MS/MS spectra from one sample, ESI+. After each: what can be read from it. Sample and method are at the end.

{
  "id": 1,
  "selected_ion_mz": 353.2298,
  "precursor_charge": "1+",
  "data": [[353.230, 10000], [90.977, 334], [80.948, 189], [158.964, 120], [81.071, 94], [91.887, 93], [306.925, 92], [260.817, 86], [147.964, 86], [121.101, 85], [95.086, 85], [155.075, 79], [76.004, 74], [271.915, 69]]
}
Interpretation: Ion formula C18H34NaO5+; adduct and structure open. Another ion of the same compound would help confirm this. Observed at 248 s.

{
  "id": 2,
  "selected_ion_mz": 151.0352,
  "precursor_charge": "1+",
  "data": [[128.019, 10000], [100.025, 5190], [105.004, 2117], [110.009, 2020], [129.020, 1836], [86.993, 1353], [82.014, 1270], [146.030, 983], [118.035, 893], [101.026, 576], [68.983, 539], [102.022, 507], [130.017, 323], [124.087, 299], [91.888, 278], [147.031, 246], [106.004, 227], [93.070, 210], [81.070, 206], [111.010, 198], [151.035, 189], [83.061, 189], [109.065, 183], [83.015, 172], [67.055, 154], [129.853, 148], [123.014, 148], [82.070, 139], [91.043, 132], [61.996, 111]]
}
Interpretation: Likely magnesium adduct ion: MgC5H7N2O2+. Observed at 248 s.

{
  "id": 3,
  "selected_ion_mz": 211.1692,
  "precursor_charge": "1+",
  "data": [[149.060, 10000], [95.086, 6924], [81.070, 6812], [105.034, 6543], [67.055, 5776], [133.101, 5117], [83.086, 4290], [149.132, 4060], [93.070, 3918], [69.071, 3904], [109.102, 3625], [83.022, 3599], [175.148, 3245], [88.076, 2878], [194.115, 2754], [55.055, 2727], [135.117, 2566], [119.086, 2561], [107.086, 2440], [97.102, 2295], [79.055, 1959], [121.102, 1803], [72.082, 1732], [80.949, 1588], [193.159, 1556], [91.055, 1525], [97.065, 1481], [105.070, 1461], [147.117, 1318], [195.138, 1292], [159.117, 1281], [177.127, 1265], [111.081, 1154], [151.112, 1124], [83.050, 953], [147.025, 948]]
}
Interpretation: Ion C13H23O2+, likely [M+H]+ of C13H22O2; structure open. Observed at 249 s.
Peak assignments: 55.055 C4H7+; 67.055 C5H7+; 69.071 C5H9+; 79.055 C6H7+; 81.070 C6H9+; 83.050 C5H7O+; 83.086 C6H11+; 91.055 C7H7+; 93.070 C7H9+; 95.086 C7H11+; 97.065 C6H9O+; 97.102 C7H13+; 105.070 C8H9+; 107.086 C8H11+; 109.102 C8H13+; 111.081 C7H11O+; 121.102 C9H13+ (loss of C4H10O2); 133.101 C10H13+ (loss of C3H10O2); 135.117 C10H15+ (loss of C3H8O2); 147.117 C11H15+ (loss of C2H8O2); 149.132 C11H17+ (loss of C2H6O2); 151.112 C10H15O+ (loss of C3H8O); 159.117 C12H15+ (loss of CH8O2); 175.148 C13H19+ (loss of 2 H2O); 177.127 C12H17O+ (loss of CH6O); 193.159 C13H21O+ (loss of H2O); 195.138 C12H19O2+ (loss of CH4)

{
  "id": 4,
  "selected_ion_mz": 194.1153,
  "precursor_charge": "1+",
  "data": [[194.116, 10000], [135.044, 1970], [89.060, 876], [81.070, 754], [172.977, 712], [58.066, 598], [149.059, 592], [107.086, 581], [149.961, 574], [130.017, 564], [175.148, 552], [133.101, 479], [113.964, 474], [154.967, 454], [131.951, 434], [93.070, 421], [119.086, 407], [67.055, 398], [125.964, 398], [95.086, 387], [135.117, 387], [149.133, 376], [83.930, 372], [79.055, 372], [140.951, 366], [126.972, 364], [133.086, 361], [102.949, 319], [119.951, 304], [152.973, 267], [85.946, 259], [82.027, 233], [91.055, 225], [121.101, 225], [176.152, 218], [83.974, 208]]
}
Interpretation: Ion formula C9H17NNaO2+; adduct and structure open. Another ion of the same compound would help confirm this. Observed at 250 s.

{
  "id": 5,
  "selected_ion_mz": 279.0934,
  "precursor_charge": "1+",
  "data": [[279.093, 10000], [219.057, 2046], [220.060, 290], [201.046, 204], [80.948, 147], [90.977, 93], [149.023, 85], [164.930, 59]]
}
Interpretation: Ion formula probably C18H16OP+. Observed at 251 s.

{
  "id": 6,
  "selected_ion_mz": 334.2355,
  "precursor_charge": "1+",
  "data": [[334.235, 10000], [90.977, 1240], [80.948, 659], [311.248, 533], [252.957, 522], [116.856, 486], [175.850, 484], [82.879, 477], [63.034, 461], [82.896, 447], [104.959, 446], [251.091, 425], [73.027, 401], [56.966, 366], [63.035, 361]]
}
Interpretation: Ion formula probably C18H33NNaO3+. This scan alone may not settle the call. Observed at 252 s.

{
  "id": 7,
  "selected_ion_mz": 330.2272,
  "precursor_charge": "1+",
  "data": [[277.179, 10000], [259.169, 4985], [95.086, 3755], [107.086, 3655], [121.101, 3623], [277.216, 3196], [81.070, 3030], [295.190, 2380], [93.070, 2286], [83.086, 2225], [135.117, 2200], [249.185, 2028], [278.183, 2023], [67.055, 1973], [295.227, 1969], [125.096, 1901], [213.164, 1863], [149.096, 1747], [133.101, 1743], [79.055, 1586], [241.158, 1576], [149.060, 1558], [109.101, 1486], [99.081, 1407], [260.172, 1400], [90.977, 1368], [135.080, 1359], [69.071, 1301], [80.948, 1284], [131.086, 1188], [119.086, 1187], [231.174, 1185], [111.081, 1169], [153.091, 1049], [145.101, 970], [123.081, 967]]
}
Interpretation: Ion C17H32NO5+, likely [M+NH4]+ of C17H28O5; structure open. Observed at 252 s.
Peak assignments: 67.055 C5H7+; 69.071 C5H9+; 79.055 C6H7+; 81.070 C6H9+; 83.086 C6H11+; 93.070 C7H9+; 95.086 C7H11+; 99.081 C6H11O+; 107.086 C8H11+; 109.101 C8H13+; 111.081 C7H11O+; 119.086 C9H11+; 121.101 C9H13+; 123.081 C8H11O+; 125.096 C8H13O+; 131.086 C10H11+; 133.101 C10H13+; 135.080 C9H11O+; 135.117 C10H15+; 145.101 C11H13+; 149.060 C9H9O2+; 149.096 C10H13O+; 153.091 C9H13O2+; 213.164 C16H21+; 231.174 C16H23O+ (loss of CH9NO4); 241.158 C17H21O+ (loss of H11NO4); 249.185 C16H25O2+ (loss of CH7NO3); 259.169 C17H23O2+ (loss of H9NO3); 295.190 C17H27O4+ (loss of H2O + NH3)

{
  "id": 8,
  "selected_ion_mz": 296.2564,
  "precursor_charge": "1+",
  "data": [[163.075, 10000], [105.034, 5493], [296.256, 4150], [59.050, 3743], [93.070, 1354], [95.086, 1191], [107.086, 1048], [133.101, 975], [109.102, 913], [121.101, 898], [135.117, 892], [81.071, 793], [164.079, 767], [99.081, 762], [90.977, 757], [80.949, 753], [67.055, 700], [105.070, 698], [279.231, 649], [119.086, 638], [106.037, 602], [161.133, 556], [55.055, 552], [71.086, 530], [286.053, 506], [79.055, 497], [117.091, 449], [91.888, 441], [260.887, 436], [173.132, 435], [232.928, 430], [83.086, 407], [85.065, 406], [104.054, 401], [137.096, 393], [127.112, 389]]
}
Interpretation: Low-mass fragments fit 95.086 C7H11+, 93.070 C7H9+, 81.071 C6H9+. No confident formula. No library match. Observed at 253 s.

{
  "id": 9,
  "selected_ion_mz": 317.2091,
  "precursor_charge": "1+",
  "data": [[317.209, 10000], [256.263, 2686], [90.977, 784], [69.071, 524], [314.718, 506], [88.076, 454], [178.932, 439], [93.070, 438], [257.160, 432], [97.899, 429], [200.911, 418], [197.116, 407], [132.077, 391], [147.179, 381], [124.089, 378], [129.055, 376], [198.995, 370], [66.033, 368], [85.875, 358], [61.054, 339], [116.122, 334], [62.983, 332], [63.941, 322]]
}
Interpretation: Ion formula C18H30NaO3+; adduct and structure open. Another ion of the same compound would help confirm this. Observed at 254 s.

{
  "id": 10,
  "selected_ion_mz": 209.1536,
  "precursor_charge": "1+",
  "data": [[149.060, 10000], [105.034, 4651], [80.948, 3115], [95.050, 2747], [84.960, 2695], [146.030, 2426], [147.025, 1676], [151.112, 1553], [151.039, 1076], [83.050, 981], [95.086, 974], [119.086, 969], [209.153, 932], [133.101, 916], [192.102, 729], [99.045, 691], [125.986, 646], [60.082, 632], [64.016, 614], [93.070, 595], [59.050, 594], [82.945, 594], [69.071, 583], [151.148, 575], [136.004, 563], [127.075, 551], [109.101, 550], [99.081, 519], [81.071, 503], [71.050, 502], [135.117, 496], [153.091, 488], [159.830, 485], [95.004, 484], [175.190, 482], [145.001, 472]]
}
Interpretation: Ion formula probably C13H21O2+. Some main peaks are unassigned, so the spectrum may be mixed. Observed at 254 s.

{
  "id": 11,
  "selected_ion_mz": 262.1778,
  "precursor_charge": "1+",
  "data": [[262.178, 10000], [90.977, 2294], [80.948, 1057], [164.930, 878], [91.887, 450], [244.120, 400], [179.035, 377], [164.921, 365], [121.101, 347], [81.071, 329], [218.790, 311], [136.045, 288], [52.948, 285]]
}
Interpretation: Reads as inorganic or metal-containing ion. Observed at 255 s.

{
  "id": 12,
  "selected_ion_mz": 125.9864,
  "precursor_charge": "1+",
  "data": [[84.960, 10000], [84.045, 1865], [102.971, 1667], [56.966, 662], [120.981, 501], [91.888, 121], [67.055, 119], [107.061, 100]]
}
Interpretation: Likely calcium adduct ion: CaC3H4NO2+. Observed at 256 s.

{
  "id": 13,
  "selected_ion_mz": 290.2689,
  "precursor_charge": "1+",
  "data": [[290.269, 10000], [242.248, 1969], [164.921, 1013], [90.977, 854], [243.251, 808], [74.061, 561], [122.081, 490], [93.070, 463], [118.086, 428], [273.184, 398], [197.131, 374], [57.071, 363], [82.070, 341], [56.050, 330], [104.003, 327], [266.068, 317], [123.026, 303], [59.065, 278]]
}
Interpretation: Ion C16H36NO3+, likely [M+H]+ of C16H35NO3; structure open. Observed at 257 s.

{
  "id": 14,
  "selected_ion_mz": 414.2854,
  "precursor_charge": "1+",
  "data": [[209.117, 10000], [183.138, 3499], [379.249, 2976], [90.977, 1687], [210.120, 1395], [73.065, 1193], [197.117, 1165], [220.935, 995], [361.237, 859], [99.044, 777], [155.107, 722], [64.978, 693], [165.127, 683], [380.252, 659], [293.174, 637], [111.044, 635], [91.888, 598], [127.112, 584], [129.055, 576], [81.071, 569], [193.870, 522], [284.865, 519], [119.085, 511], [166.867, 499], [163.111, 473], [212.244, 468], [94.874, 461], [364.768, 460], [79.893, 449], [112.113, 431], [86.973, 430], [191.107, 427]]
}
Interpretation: Ion C22H40NO6+, likely [M+NH4]+ of C22H36O6; structure open. Observed at 258 s.
Peak assignments: 73.065 C4H9O+; 81.071 C6H9+; 99.044 C5H7O2+; 111.044 C6H7O2+; 119.085 C9H11+; 127.112 C8H15O+; 129.055 C6H9O3+; 155.107 C9H15O2+; 165.127 C11H17O+; 183.138 C11H19O2+; 191.107 C12H15O2+; 197.117 C11H17O3+; 209.117 C12H17O3+; 361.237 C22H33O4+ (loss of 2 H2O + NH3); 379.249 C22H35O5+ (loss of H2O + NH3)

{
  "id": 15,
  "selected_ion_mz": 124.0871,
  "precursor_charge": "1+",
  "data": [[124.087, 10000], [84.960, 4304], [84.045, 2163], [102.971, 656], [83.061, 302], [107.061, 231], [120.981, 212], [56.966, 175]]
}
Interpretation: Ion formula probably C6H10N3+. This scan alone may not settle the call. Observed at 259 s.

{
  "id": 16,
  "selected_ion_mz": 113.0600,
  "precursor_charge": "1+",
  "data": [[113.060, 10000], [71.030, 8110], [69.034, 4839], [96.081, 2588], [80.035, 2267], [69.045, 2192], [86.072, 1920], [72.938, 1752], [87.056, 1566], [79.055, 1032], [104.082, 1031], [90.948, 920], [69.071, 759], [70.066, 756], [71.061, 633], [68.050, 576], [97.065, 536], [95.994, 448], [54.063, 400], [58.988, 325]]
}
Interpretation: Ion formula probably C6H9O2+. May be an in-source fragment. Some main peaks are unassigned, so the spectrum may be mixed. Observed at 259 s.

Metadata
Species named by the depositors: Homo sapiens
MS platform: Q Exactive
Study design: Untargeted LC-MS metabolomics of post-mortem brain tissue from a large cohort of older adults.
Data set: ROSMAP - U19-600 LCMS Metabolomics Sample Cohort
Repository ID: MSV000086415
